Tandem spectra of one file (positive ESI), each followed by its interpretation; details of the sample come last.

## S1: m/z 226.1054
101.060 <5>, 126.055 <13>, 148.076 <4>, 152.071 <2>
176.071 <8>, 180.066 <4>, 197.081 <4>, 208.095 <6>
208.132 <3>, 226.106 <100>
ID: C9H17NNaO4+; most likely C9H17NO4 as [M+Na]+. No structure assigned. Another ion of the same compound would help confirm this. It comes off at 123 s.
Peak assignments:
- 101.060 = C5H9O2+
- 126.055 = C6H8NO2+
- 148.076 = C9H10NO+ (loss of H7NaO3)
- 152.071 = C8H10NO2+ (loss of CH7NaO2)
- 208.095 = C9H15NNaO3+ (loss of H2O)
- 226.106 = C9H17NNaO4+ (precursor)

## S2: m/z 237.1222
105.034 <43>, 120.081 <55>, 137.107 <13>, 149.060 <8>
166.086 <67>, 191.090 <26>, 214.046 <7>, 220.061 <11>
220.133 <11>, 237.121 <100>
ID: Fragments with one fitting formula: 137.107 C8H13N2+, 120.081 C8H10N+. No confident formula. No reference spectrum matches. It comes off at 131 s.

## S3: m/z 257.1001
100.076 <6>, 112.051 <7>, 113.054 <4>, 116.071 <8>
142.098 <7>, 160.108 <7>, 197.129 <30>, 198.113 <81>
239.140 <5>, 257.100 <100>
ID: Fragments with one fitting formula: 160.108 C6H14N3O2+, 142.098 C6H12N3O+, 116.071 C5H10NO2+, 112.051 C4H6N3O+, 100.076 C5H10NO+. No confident formula. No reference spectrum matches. It comes off at 126 s.

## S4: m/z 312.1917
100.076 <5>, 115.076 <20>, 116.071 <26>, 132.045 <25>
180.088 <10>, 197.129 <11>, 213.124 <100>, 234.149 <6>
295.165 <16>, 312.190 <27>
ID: [M+H]+ of C15H25N3O4; probably Val-pro-pro, CC(C)C(N)C(=O)N1CCCC1C(=O)N1CCCC1C(=O)O or a near isomer. It comes off at 133 s.
Ranked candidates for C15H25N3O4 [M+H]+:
- Val-pro-pro, CC(C)C(N)C(=O)N1CCCC1C(=O)N1CCCC1C(=O)O (0.31)
- NCCCCC(=O)N1CCCC1C(=O)N1CCCC1C(=O)O (in silico) (0.04)
- none of these (0.65)
Peak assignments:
- 100.076 = C5H10NO+
- 115.076 = C6H11O2+
- 116.071 = C5H10NO2+
- 132.045 = C8H6NO+
- 197.129 = C10H17N2O2+
- 213.124 = C10H17N2O3+ (loss of C5H9NO)
- 234.149 = C14H20NO2+ (loss of CH6N2O2)
- 295.165 = C15H23N2O4+ (loss of NH3)
- 312.190 = C15H26N3O4+ (precursor)

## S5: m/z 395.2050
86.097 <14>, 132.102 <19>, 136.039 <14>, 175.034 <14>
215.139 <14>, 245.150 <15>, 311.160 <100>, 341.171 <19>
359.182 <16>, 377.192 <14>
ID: Fragments with one fitting formula: 132.102 C6H14NO2+, 86.097 C5H12N+. No confident formula. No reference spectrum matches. It comes off at 118 s.

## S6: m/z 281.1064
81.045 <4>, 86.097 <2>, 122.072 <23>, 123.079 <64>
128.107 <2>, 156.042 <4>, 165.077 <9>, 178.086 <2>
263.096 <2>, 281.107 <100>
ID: Tentatively Cc1ncc(Cn2c(C)c(CCO)sc2=O)c(N)n1 (C12H16N4O2S, [M+H]+). It comes off at 118 s.
Ranked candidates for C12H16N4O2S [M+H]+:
- Cc1ncc(Cn2c(C)c(CCO)sc2=O)c(N)n1 (0.64)
- none of these (0.36)
Peak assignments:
- 81.045 = C4H5N2+
- 122.072 = C6H8N3+
- 123.079 = C6H9N3+•
- 165.077 = C7H9N4O+
- 281.107 = C12H17N4O2S+ (precursor)

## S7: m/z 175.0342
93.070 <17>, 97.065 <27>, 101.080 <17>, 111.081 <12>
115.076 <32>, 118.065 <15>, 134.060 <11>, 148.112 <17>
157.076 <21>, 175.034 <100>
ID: No confident formula. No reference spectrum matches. It comes off at 122 s.

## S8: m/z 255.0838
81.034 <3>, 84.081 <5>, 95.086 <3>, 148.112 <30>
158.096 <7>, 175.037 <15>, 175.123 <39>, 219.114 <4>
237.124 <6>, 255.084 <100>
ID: Fragments with one fitting formula: 95.086 C7H11+, 81.034 C5H5O+. No confident formula. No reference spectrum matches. It comes off at 114 s.

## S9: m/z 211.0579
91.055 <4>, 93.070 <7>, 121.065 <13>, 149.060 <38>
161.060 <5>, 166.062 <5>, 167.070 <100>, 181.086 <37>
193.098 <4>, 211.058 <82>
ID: No confident formula. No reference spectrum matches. It comes off at 126 s.

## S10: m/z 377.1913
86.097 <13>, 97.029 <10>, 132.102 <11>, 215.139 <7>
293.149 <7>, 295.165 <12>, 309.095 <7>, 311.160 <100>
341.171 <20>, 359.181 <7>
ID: Ion formula probably C16H29N2O8+. Likely class: Carboxylic acids and derivatives. It comes off at 120 s.
Peak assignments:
- 86.097 = C5H12N+
- 97.029 = C5H5O2+
- 132.102 = C6H14NO2+
- 215.139 = C10H19N2O3+
- 295.165 = C15H23N2O4+ (loss of CH6O4)
- 311.160 = C15H23N2O5+ (loss of CH6O3)
- 341.171 = C16H25N2O6+ (loss of 2 H2O)
- 359.181 = C16H27N2O7+ (loss of H2O)

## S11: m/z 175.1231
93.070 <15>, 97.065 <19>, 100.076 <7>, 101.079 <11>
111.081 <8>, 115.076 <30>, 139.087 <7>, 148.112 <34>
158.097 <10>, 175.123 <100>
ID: Ion formula probably C11H15N2+. May be an in-source fragment. It comes off at 125 s.

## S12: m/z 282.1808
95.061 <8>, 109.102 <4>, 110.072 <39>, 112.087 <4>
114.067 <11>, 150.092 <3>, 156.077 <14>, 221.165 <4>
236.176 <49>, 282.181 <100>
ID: C14H24N3O3+; most likely C14H23N3O3 as [M+H]+. No structure assigned. Likely class: Carboxylic acids and derivatives. It comes off at 121 s.
Ranked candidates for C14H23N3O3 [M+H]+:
- 3-(1H-imidazol-5-yl)-2-(octanoylamino)propanoic acid, CCCCCCCC(=O)NC(Cc1cnc[nH]1)C(=O)O (0.21)
- none of these (0.79)
Peak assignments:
- 95.061 = C5H7N2+
- 109.102 = C8H13+
- 110.072 = C5H8N3+
- 112.087 = C5H10N3+
- 114.067 = C4H8N3O+
- 150.092 = C9H12NO+
- 156.077 = C6H10N3O2+
- 221.165 = C13H21N2O+ (loss of CH3NO2)
- 236.176 = C13H22N3O+ (loss of CH2O2)
- 282.181 = C14H24N3O3+ (precursor)

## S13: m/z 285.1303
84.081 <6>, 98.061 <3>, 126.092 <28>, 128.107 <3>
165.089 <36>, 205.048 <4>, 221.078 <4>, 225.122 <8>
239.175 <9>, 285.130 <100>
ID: Fragments with one fitting formula: 84.081 C5H10N+. No confident formula. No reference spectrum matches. It comes off at 125 s.

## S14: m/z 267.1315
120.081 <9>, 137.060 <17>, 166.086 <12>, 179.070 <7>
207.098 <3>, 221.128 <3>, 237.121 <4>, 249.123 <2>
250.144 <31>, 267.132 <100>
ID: C11H20N2NaO4+; most likely C11H20N2O4 as [M+Na]+. No structure assigned. Likely class: Carboxylic acids and derivatives. Another ion of the same compound would help confirm this. It comes off at 135 s.
Peak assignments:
- 120.081 = C8H10N+
- 137.060 = C8H9O2+
- 166.086 = C9H12NO2+
- 179.070 = C10H11O3+ (loss of CH9N2NaO)
- 237.121 = C10H18N2NaO3+ (loss of CH2O)
- 267.132 = C11H20N2NaO4+ (precursor)

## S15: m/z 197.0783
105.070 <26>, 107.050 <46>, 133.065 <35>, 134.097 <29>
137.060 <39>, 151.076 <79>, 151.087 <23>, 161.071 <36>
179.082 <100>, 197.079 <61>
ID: Ion formula probably C8H14NaO4+. The call may need more than this one scan. It comes off at 122 s.

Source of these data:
Species: Mus musculus
MS platform: Q Exactive
Study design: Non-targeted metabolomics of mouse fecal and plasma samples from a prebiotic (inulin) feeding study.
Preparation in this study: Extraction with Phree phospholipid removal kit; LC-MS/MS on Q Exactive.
Treatment: inulin prebiotic
Extract: Phree phospholipid removal kit
Data set: Plasma and Fecal Samples
Tags: metabolomics, plasma
